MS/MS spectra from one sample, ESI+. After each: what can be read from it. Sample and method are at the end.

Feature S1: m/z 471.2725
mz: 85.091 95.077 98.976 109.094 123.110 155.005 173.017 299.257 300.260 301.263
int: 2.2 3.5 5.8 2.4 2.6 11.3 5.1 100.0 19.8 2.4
assignment: - - - - - - - [C18H35O3+ (loss of C3H9O6P)] - -
What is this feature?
Likely the lipid LPG 15:0 (C21H43O9P, [M+H]+). This ion alone may not settle the call. Estimated probability 0.87. Retention 6.8 min.

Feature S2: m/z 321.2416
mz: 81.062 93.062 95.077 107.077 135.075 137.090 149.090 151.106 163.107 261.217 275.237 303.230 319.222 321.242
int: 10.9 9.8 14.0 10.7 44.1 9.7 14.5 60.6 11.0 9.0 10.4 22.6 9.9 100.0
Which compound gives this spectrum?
Ion formula probably C20H33O3+. This scan alone may not settle the call. Much of the strong signal is not assigned to this ion. Retention 6.9 min.

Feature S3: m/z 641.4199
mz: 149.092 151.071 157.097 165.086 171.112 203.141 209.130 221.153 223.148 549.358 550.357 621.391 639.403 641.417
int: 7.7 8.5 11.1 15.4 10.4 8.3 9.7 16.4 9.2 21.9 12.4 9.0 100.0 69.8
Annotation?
Ion formula C42H57O5+; adduct and structure open. This scan alone may not settle the call. Retention 6.9 min.

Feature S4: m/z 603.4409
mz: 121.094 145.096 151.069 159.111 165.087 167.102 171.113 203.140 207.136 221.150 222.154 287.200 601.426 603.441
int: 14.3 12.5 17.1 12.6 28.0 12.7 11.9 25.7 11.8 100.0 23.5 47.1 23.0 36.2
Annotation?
Ion formula probably C40H59O4+. This ion alone may not settle the call. Much of the strong signal is not assigned to this ion. Retention 7.0 min.

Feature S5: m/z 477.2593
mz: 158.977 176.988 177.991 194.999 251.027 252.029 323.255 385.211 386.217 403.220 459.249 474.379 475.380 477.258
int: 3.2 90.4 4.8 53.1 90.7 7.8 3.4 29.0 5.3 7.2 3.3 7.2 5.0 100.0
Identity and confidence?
Ion formula C21H43NaO8P+; adduct and structure open. This ion alone may not settle the call. Retention 7.1 min.

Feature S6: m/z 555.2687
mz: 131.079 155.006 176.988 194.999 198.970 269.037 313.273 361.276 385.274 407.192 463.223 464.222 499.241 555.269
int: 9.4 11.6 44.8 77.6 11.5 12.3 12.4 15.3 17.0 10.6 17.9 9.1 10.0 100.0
assignment: - - - - - - [C19H37O3+] [C23H37O3+ (loss of C3H8NaO6P)] - - - - [C23H41NaO8P+ (loss of C3H4O)] [precursor]
What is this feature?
Likely the lipid LPG 20:4 (C26H45O9P, [M+Na]+). Estimated probability 0.84. Retention 7.1 min.

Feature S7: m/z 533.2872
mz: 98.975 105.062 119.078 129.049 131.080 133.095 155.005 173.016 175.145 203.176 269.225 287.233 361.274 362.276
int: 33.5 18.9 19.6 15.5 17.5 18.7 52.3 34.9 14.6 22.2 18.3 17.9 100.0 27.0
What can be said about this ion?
Ion formula probably C26H46O9P+. This scan alone may not settle the call. Much of the strong signal is not assigned to this ion. Retention 7.1 min.

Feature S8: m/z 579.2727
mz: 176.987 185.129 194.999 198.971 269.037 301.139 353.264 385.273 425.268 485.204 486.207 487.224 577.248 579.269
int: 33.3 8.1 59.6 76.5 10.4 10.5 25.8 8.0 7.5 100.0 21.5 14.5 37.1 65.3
assignment: - - - - - [C16H22NaO4+] - - - - - - - [precursor]
Best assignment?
A weak lead: LPG 22:6, C28H45O9P, [M+Na]+. This scan alone may not settle the call. Estimated probability 0.59. Retention 7.2 min.

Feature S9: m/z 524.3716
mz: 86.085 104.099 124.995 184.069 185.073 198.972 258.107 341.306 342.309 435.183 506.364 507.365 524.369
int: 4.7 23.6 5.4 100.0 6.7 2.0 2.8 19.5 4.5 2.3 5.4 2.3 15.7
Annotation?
Ion formula C26H55NO7P+; adduct and structure open. This scan alone may not settle the call. Retention 7.2 min.

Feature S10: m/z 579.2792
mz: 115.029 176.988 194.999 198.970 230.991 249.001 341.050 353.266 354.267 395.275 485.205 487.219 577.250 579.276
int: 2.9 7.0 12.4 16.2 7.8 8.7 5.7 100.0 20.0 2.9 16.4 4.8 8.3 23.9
assignment: - [CH5O10+] - - - - [C9H18NaO10S+] [C19H38NaO4+] - - - [C20H39O11S+ (loss of C5H9Na)] - [precursor]
Identity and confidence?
Likely the lipid SQMG 16:0 (C25H48O11S, [M+Na]+). Estimated probability 0.71. Retention 7.2 min.

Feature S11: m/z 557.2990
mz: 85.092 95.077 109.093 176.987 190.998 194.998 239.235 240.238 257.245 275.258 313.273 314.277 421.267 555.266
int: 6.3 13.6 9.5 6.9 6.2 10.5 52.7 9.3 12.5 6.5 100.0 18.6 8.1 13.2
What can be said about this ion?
Ion formula C25H49O11S+; adduct and structure open. This scan alone may not settle the call. Retention 7.3 min.

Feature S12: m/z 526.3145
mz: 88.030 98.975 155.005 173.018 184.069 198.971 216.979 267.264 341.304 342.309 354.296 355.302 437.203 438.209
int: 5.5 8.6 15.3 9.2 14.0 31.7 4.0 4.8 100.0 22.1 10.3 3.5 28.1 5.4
assignment: - - - - - - - - [C21H41O3+ (loss of C3H8NO6P)] - - - - -
Identity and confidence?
Ion formula C24H49NO9P+; adduct and structure open. Class: Glycerophospholipids. This scan alone may not settle the call. Estimated probability 0.94. Retention 7.4 min.

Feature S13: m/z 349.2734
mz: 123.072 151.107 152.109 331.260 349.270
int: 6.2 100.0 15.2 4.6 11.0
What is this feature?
Ion formula C22H37O3+; adduct and structure open. This scan alone may not settle the call. Much of the strong signal is not assigned to this ion. Retention 7.4 min.

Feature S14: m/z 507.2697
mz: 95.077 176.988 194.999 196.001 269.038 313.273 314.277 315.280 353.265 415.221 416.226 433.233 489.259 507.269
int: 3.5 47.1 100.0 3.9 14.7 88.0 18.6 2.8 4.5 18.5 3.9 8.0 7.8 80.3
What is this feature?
Ion formula C22H45NaO9P+; adduct and structure open. Retention 7.4 min.

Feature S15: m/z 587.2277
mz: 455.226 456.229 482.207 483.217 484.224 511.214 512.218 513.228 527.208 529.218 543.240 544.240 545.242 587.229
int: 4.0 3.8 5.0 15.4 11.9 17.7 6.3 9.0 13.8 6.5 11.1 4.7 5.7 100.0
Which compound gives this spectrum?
Mass differences fit C2H4O2 to 527.208, C2H2O3 to 513.228. Retention 7.7 min.

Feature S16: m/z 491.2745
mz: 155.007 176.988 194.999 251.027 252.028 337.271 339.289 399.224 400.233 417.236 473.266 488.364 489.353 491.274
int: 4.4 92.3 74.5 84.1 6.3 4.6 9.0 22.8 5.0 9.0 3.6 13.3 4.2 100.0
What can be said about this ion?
Ion formula C22H45NaO8P+; adduct and structure open. Retention 7.8 min.

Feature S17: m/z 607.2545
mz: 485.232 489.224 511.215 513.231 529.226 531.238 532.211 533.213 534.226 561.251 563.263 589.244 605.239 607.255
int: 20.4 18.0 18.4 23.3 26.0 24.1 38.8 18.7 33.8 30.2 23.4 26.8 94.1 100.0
assignment: - [C28H31N3O5+•] [C33H27N4O2+ (loss of C2H8O4)] [C33H29N4O2+ (loss of C2H6O4)] [C33H29N4O3+ (loss of C2H6O3)] [C33H31N4O3+ (loss of C2H4O3)] [C34H30NO5+ (loss of CH5N3O)] - [C34H32NO5+ (loss of CH3N3O)] [C34H33N4O4+ (loss of CH2O2)] [C34H35N4O4+ (loss of CO2)] [C35H33N4O5+ (loss of H2O)] - [precursor]
Best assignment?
Ion C35H35N4O6+, likely [M+H]+ of C35H34N4O6; structure open. Class: Tetrapyrroles and derivatives. Estimated probability 0.98. Retention 7.9 min.
Structure candidates for C35H34N4O6 [M+H]+, most likely first: C=Cc1c(C)c2cc3nc(cc4[nH]c(cc5nc(cc1[nH]2)C(C)=C5CCC(=O)O)c(C)c4C=CC(=O)O)C(CCC(=O)O)=C3C: 29%; C=CC1=C(C)C2=NC1=CC1=NC(=CC3=NC(=C(CC(=O)OC)C4=NC(=C2)C(C)=C4CCC(=O)O)C(C(=O)O)=C3C)C(CC)=C1C (in silico): 5%; not listed: 66%

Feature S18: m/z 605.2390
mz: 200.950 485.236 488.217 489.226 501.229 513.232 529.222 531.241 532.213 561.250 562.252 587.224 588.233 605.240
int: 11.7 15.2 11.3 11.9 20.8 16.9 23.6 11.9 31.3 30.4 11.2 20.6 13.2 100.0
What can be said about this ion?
Ion formula probably C35H33N4O6+. Retention 7.9 min.

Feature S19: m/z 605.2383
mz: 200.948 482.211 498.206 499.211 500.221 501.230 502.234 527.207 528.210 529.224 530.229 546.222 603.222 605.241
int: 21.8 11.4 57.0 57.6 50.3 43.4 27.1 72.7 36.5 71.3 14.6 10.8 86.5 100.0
assignment: - [C34H28NO2+ (loss of CH5N3O4)] [C34H28NO3+ (loss of CH5N3O3)] - [C34H30NO3+ (loss of CH3N3O3)] - - [C33H27N4O3+ (loss of C2H6O3)] - [C33H29N4O3+ (loss of C2H4O3)] - - - [precursor]
Identity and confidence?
Ion C35H33N4O6+, likely [M+H]+ of C35H32N4O6; structure open. Class: Tetrapyrroles and derivatives. This scan alone may not settle the call. Estimated probability 0.70. Retention 8.3 min.
Structure candidates for C35H32N4O6 [M+H]+, most likely first: C=Cc1c(C)c2[nH]c1=CC1=NC(=CC3=C(C)C4=C(O)C(O)(C(=O)OC)C(=C5N=C(C=2)C(C)=C5C=CC(=O)O)C4=N3)C(CC)=C1C: 27%; not listed: 73%

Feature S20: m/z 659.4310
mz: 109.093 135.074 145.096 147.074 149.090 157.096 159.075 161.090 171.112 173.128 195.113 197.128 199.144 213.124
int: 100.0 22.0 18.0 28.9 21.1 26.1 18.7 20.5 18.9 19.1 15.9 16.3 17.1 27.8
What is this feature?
Ion formula probably C42H59O6+. This scan alone may not settle the call. Much of the strong signal is not assigned to this ion. Retention 8.4 min.

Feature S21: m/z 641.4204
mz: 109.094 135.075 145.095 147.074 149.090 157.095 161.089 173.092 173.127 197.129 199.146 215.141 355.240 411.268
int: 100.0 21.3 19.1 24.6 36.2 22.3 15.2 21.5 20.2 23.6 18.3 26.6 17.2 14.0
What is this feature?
Ion formula probably C42H57O5+. This ion alone may not settle the call. Much of the strong signal is not assigned to this ion. Retention 8.4 min.

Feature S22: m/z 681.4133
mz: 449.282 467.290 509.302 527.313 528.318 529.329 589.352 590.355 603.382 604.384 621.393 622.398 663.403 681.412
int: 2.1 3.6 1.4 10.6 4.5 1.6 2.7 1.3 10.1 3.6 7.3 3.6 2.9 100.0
assignment: - [C31H40NaO2+] - - - - - - - - [C40H54NaO4+ (loss of C2H4O2)] - [C42H56NaO5+ (loss of H2O)] [precursor]
Annotation?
[M+Na]+ of C42H58O6, probably Fucoxanthin, CC(=O)OC1CC(C)(C)C(=C=CC(C)=CC=CC(C)=CC=CC=C(C)C=CC=C(C)C(=O)CC23OC2(C)CC(O)CC3(C)C)C(C)(O)C1. Class: Prenol lipids. Estimated probability 0.80. Retention 8.4 min.
Structure candidates for C42H58O6 [M+Na]+, most likely first: Fucoxanthin, CC(=O)OC1CC(C)(C)C(=C=CC(C)=CC=CC(C)=CC=CC=C(C)C=CC=C(C)C(=O)CC23OC2(C)CC(O)CC3(C)C)C(C)(O)C1: 80%; CC(=O)OC1CC(C)(C)C2(C=CC(C)=CC=CC(C)=CC=CC=C(C)C=CC=C(C)C(=O)CC34OC3(C)CC(O)CC4(C)C)OC2(C)C1: 3%; not listed: 17%

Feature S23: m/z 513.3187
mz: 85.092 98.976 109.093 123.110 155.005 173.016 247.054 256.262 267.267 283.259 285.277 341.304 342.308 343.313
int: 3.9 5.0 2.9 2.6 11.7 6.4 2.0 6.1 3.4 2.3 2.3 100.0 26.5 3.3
assignment: - - - - - - - - - - - [C21H41O3+ (loss of C3H9O6P)] - -
What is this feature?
Likely the lipid LPG 18:0 (C24H49O9P, [M+H]+). Estimated probability 0.75. Retention 8.7 min.

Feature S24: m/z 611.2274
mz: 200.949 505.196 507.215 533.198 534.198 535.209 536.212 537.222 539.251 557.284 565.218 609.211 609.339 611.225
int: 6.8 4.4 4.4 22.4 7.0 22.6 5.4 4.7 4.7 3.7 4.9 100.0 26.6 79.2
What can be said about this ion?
Ion formula probably C35H32N4NaO5+. This ion alone may not settle the call. Retention 8.7 min.

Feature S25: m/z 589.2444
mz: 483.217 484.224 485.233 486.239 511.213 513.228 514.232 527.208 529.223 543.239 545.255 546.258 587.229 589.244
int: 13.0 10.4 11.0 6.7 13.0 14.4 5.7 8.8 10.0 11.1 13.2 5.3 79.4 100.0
assignment: - [C29H30N3O4+ (loss of C6H3NO)] - - [C33H27N4O2+ (loss of C2H6O3)] [C33H29N4O2+ (loss of C2H4O3)] - [C33H27N4O3+ (loss of C2H6O2)] [C33H29N4O3+ (loss of C2H4O2)] [C34H31N4O3+ (loss of CH2O2)] [C34H33N4O3+ (loss of CO2)] - - [precursor]
Best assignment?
Ion formula probably C35H33N4O5+. Estimated probability 0.58. Retention 8.7 min.
Structure candidates for C35H32N4O5 [M+H]+, most likely first: C=Cc1c(C)c2cc3nc(c4c5[nH]c(cc6nc(cc1[nH]2)C(C)=C6CC)c(C)c5C(=O)C4C(=O)OC)C(C=CC(=O)O)=C3C: 47%; not listed: 53%

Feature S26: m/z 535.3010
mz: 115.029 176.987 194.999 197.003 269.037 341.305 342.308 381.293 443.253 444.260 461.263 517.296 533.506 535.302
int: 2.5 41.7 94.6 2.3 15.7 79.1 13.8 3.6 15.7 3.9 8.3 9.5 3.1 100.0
assignment: - - - - - [C21H41O3+ (loss of C3H8NaO6P)] - - [C21H41NaO6P+ (loss of C3H8O3)] - [C21H43NaO7P+ (loss of C3H6O2)] - - [precursor]
What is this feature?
Ion formula C24H49NaO9P+; adduct and structure open. Class: Glycerophospholipids. Estimated probability 0.98. Retention 8.7 min.

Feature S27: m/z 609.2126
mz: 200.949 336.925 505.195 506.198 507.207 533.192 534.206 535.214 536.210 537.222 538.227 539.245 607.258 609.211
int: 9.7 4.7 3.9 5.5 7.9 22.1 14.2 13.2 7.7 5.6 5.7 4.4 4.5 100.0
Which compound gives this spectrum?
Mass differences fit C2H2O3 to 535.214. Retention 8.7 min.

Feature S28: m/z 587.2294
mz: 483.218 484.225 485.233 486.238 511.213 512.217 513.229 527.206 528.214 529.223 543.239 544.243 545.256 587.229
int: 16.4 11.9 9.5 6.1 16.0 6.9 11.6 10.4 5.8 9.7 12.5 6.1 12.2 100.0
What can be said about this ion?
Mass differences fit CO2 to 543.239, C2H4O2 to 527.206, C2H2O3 to 513.229. Formula candidates: C34H35O9+, score 0.16; C22H39N2O16+, score 0.08. Retention 8.7 min.

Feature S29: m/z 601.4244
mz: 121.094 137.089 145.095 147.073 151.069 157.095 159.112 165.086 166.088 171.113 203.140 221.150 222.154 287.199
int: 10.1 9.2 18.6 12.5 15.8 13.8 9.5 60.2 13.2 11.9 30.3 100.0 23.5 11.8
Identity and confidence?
Ion formula probably C40H57O4+. This scan alone may not settle the call. Much of the strong signal is not assigned to this ion. Retention 8.9 min.

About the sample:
Organism or sample type: Kyphosus sandwicensis
Instrument: maXis
Study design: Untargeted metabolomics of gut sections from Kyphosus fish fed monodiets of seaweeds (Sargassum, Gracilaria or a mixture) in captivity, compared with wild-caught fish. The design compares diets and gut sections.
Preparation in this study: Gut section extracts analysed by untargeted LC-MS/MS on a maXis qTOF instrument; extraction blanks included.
Sample: material: gut (foregut or midgut); treatment: Sargassum diet; setting: farmed
Data set: Kyphosid gut samples from Kona monodiet trials Feb 2020
Keywords: fish, seaweed, digestion, metabolomics
